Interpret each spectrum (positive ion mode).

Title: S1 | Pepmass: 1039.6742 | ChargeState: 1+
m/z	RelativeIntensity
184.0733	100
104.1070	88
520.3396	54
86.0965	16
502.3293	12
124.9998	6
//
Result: Ion formula probably C52H101N2O14P2+. Likely class: Glycerophospholipids. It comes off at 5.1 min.
Peak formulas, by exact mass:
184.0733: C5H15NO4P+
124.9998: C2H6O4P+
104.1070: C5H14NO+
86.0965: C5H12N+

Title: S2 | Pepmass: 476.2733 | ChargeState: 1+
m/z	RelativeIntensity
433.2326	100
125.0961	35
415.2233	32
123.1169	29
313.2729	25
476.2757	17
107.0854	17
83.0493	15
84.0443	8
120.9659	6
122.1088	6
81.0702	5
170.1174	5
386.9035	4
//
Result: Probably LPE 16:0, C21H44NO7P, as [M+Na]+. A better scan would help confirm this. It comes off at 5.1 min.
Peak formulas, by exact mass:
476.2757: C21H44NNaO7P+ precursor
433.2326: C19H39NaO7P+ (loss of C2H5N)
415.2233: C19H37NaO6P+ (loss of C2H7NO)
313.2729: C19H37O3+
170.1174: C9H16NO2+
125.0961: C8H13O+
123.1169: C9H15+
107.0854: C8H11+
84.0443: C4H6NO+
83.0493: C5H7O+
81.0702: C6H9+

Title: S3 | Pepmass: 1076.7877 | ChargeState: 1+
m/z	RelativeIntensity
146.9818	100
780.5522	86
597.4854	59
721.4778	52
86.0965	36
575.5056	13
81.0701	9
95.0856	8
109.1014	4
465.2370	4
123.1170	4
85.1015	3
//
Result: Small ions: 95.0856 C7H11+, 86.0965 C5H12N+, 81.0701 C6H9+. It comes off at 5.2 min.

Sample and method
Organism or sample type: Zea mays, Bacillus subtilis
Mass spectrometer: Q-Exactive
Preparation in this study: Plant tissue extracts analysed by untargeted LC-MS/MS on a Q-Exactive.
Time: time point T3
Material: seed
Data set: Corn Time Laps II
